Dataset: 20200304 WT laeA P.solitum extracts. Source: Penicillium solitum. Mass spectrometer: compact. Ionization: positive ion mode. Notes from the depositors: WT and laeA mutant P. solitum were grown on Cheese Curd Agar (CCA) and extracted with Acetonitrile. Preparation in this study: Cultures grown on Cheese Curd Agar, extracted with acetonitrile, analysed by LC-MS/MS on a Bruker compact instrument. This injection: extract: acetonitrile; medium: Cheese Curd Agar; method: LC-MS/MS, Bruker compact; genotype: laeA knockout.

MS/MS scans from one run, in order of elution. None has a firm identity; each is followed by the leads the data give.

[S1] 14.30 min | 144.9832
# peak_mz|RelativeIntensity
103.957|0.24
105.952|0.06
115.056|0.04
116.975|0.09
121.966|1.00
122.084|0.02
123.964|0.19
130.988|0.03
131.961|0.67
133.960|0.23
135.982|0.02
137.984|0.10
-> Best ion formula, uncertain: C5H2N2NaS+. This spectrum alone may not be enough to confirm it. Some main peaks are unassigned, so the spectrum may be mixed.

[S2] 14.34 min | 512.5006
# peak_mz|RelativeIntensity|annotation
102.092|0.02|
228.232|0.10|C14H30NO+
256.264|1.00|C16H34NO+
257.267|0.16|
274.273|0.07|C16H36NO2+
283.264|0.79|C18H35O2+
284.268|0.16|
311.296|0.07|C20H39O2+
512.505|0.63|precursor
-> Composition C32H66NO3+; not identified further. A better scan would help confirm this. Estimated probability 0.97.

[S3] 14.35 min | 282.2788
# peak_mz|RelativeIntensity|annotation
95.086|1.00|C7H11+
96.087|0.11|
97.066|0.68|C6H9O+
97.101|0.90|C7H13+
98.104|0.13|
100.077|0.64|C5H10NO+
100.112|0.07|C6H14N+
101.078|0.07|
105.069|0.07|C8H9+
107.086|0.70|C8H11+
108.088|0.06|
109.102|0.45|C8H13+
110.105|0.06|
111.080|0.38|C7H11O+
111.117|0.15|C8H15+
114.092|0.35|C6H12NO+
114.129|0.06|C7H16N+
121.102|0.50|C9H13+
123.121|0.08|
125.098|0.16|
128.109|0.09|C7H14NO+
128.140|0.05|
133.103|0.06|
135.117|0.24|C10H15+
139.109|0.09|
149.132|0.10|C11H17+
240.267|0.14|C16H34N+
282.277|0.05|precursor
-> Composition C18H36NO+; not identified further. Estimated probability 1.00.

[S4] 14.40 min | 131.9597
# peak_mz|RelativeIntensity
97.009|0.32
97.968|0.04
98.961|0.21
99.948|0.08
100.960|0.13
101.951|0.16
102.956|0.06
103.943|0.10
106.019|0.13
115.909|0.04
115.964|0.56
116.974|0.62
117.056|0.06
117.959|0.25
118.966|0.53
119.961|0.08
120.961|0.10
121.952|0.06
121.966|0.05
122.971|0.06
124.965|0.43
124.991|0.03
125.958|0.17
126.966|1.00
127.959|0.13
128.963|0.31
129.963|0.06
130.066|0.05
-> Reads as inorganic or metal-containing ion. Estimated probability 0.80.

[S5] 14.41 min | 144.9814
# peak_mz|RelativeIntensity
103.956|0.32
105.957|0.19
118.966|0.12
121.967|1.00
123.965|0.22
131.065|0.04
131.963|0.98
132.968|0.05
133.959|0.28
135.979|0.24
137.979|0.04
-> Reads as inorganic or metal-containing ion. Estimated probability 0.80.

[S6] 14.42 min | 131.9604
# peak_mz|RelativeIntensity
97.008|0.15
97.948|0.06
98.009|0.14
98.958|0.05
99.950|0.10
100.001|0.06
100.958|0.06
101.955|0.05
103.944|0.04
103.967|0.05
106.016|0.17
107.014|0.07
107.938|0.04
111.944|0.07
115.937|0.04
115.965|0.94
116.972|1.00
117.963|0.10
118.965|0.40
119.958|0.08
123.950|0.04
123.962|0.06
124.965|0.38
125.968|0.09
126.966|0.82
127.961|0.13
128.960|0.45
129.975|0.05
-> Reads as inorganic or metal-containing ion. Estimated probability 0.80.

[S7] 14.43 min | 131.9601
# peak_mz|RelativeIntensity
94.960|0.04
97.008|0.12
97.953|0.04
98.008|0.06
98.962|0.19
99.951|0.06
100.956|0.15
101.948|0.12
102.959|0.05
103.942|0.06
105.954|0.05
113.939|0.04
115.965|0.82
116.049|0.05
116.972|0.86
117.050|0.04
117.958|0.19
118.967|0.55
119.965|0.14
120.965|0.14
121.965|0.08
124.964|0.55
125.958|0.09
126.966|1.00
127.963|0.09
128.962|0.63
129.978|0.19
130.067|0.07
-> Reads as inorganic or metal-containing ion. Estimated probability 0.80.

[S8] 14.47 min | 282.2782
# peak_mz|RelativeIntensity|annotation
95.086|1.00|C7H11+
96.086|0.10|
97.065|0.60|C6H9O+
97.101|0.82|C7H13+
98.102|0.08|
100.076|0.49|C5H10NO+
100.112|0.09|C6H14N+
102.094|0.24|
105.072|0.11|C8H9+
107.086|0.53|C8H11+
108.091|0.05|
109.101|0.36|C8H13+
110.101|0.06|
111.081|0.35|C7H11O+
111.117|0.16|C8H15+
114.092|0.37|C6H12NO+
114.130|0.06|
116.107|0.18|C6H14NO+
119.085|0.05|C9H11+
121.102|0.48|C9H13+
123.117|0.08|C9H15+
125.097|0.13|C8H13O+
128.108|0.10|C7H14NO+
135.117|0.25|C10H15+
139.114|0.07|
149.134|0.10|C11H17+
172.170|0.05|C10H22NO+
240.268|0.16|C16H34N+
-> Composition C18H36NO+; not identified further. Estimated probability 1.00.

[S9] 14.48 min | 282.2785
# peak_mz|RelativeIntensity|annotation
95.086|0.99|C7H11+
96.089|0.07|
97.065|0.63|C6H9O+
97.102|1.00|C7H13+
98.106|0.06|
100.076|0.50|C5H10NO+
100.112|0.11|C6H14N+
101.079|0.06|
102.091|0.32|C5H12NO+
105.071|0.10|C8H9+
107.086|0.62|C8H11+
109.102|0.46|C8H13+
111.081|0.38|C7H11O+
111.116|0.16|C8H15+
114.091|0.30|C6H12NO+
114.127|0.06|C7H16N+
116.106|0.15|C6H14NO+
119.086|0.06|C9H11+
121.101|0.42|C9H13+
122.105|0.05|
123.116|0.10|C9H15+
125.096|0.20|C8H13O+
128.107|0.08|C7H14NO+
133.100|0.05|C10H13+
135.117|0.25|C10H15+
139.112|0.10|C9H15O+
149.131|0.13|C11H17+
240.267|0.14|C16H34N+
-> C18H36NO+; most likely C18H35NO as [M+H]+. No structure assigned. Estimated probability 0.73.

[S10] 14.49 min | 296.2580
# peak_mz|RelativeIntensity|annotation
95.088|0.27|
96.087|0.04|
97.069|0.13|
97.107|0.05|
98.984|0.04|
102.090|0.10|C5H12NO+
105.068|0.06|C8H9+
107.086|0.18|C8H11+
109.102|0.27|C8H13+
117.067|0.05|
119.090|0.05|
121.070|0.04|
121.100|0.16|C9H13+
123.118|0.05|C9H15+
124.123|0.04|
130.128|0.04|
131.085|0.07|C10H11+
133.108|0.06|
135.117|0.07|C10H15+
137.128|0.04|
149.133|0.04|
153.128|0.10|C10H17O+
195.174|0.04|C13H23O+
198.190|0.04|
225.045|0.05|
256.264|1.00|
257.271|0.18|
267.004|0.04|
-> Best ion formula, uncertain: C18H34NO2+. Estimated probability 0.87.

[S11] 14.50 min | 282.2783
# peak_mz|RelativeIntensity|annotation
95.086|1.00|C7H11+
96.088|0.11|
97.065|0.60|C6H9O+
97.102|0.89|C7H13+
98.104|0.06|
100.077|0.41|C5H10NO+
100.113|0.06|C6H14N+
102.091|0.29|C5H12NO+
105.069|0.09|C8H9+
107.085|0.48|C8H11+
109.101|0.37|C8H13+
111.081|0.39|C7H11O+
111.117|0.19|C8H15+
114.092|0.36|C6H12NO+
116.109|0.10|C6H14NO+
119.085|0.06|C9H11+
121.101|0.39|C9H13+
123.117|0.10|C9H15+
125.096|0.20|C8H13O+
128.110|0.10|
128.142|0.06|C8H18N+
130.124|0.05|C7H16NO+
133.101|0.06|C10H13+
135.116|0.22|C10H15+
136.119|0.08|
149.131|0.17|C11H17+
153.126|0.07|C10H17O+
240.267|0.13|C16H34N+
-> C18H36NO+; most likely C18H35NO as [M+H]+. No structure assigned. Estimated probability 0.73.

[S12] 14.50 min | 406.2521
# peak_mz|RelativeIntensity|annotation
119.086|0.08|C9H11+
120.089|0.01|
149.027|0.01|
165.015|0.01|
180.092|0.01|
181.085|0.01|
196.112|0.15|C14H14N+
197.116|0.02|
210.121|0.01|
250.183|0.01|
328.219|0.01|
390.221|0.11|C29H28N+
391.222|0.03|
392.230|0.01|
404.256|0.01|
406.256|1.00|precursor
-> Tentatively diAMS, CC(C)(c1ccccc1)c1ccc(Nc2ccc(C(C)(C)c3ccccc3)cc2)cc1 (C30H31N, [M+H]+). Class: Benzene and substituted derivatives. Estimated probability 0.54.
Candidates for C30H31N [M+H]+, with the chance of each: diAMS, CC(C)(c1ccccc1)c1ccc(Nc2ccc(C(C)(C)c3ccccc3)cc2)cc1 0.54; CC(C)c1ccc(-c2ccc(Nc3ccc(-c4ccc(C(C)C)cc4)cc3)cc2)cc1 0.05; none of these 0.41

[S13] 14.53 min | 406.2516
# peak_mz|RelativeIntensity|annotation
119.086|0.05|C9H11+
196.112|0.15|C14H14N+
197.115|0.02|
210.125|0.01|
211.137|0.01|
390.223|0.03|C29H28N+
391.228|0.01|
406.254|1.00|precursor
-> Likely diAMS, CC(C)(c1ccccc1)c1ccc(Nc2ccc(C(C)(C)c3ccccc3)cc2)cc1 (C30H31N, [M+H]+). Class: Benzene and substituted derivatives. Estimated probability 0.84.
Candidates for C30H31N [M+H]+, with the chance of each: diAMS, CC(C)(c1ccccc1)c1ccc(Nc2ccc(C(C)(C)c3ccccc3)cc2)cc1 0.84; none of these 0.16

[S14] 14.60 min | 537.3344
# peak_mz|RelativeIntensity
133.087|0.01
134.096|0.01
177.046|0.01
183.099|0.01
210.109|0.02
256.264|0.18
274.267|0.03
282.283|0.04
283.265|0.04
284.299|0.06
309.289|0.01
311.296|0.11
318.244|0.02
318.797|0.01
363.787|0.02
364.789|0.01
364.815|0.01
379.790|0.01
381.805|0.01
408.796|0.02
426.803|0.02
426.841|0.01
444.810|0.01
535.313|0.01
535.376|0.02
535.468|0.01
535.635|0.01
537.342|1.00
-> Best ion formula, uncertain: C28H50NaO8+. This spectrum alone may not be enough to confirm it.

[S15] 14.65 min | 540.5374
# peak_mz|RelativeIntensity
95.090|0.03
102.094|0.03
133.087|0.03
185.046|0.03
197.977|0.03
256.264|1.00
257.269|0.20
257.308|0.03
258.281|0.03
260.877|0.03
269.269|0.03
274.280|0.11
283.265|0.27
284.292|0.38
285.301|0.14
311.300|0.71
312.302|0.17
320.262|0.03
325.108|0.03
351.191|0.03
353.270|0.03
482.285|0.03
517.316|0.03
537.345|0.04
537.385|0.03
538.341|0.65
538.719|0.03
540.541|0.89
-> Composition C34H70NO3+; not identified further. A better scan would help confirm this.
